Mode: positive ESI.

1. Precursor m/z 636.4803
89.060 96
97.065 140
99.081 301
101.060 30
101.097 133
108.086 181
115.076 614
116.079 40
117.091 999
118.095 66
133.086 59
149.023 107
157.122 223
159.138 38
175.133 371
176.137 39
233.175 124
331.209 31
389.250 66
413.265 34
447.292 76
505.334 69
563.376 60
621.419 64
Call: Fragments with one fitting formula: 117.091 C6H13O2+, 115.076 C6H11O2+, 101.097 C6H13O+, 99.081 C6H11O+, 97.065 C6H9O+, 89.060 C4H9O2+. Retention 85.4 min.

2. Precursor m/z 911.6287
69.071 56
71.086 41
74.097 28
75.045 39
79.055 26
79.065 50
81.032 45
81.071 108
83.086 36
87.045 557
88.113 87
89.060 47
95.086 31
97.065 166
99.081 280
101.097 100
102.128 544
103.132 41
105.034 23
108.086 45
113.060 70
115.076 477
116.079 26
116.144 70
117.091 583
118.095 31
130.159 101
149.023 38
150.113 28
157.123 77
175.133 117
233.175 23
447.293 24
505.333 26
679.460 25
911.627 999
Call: Fragments with one fitting formula: 130.159 C8H20N+, 117.091 C6H13O2+, 116.144 C7H18N+, 115.076 C6H11O2+, 113.060 C6H9O2+, 102.128 C6H16N+, 101.097 C6H13O+, 99.081 C6H11O+, 97.065 C6H9O+, 95.086 C7H11+, 89.060 C4H9O2+, 88.113 C5H14N+, 87.045 C4H7O2+, 83.086 C6H11+, 81.071 C6H9+, 75.045 C3H7O2+, 71.086 C5H11+, 69.071 C5H9+. Retention 85.4 min.

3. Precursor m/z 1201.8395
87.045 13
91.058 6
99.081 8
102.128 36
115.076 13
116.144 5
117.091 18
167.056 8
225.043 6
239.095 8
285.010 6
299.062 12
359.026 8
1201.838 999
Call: Fragments with one fitting formula: 117.091 C6H13O2+, 116.144 C7H18N+, 115.076 C6H11O2+, 102.128 C6H16N+, 99.081 C6H11O+, 87.045 C4H7O2+. Retention 85.4 min.

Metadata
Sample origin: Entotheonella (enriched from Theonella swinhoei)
MS platform: Q Exactive
Study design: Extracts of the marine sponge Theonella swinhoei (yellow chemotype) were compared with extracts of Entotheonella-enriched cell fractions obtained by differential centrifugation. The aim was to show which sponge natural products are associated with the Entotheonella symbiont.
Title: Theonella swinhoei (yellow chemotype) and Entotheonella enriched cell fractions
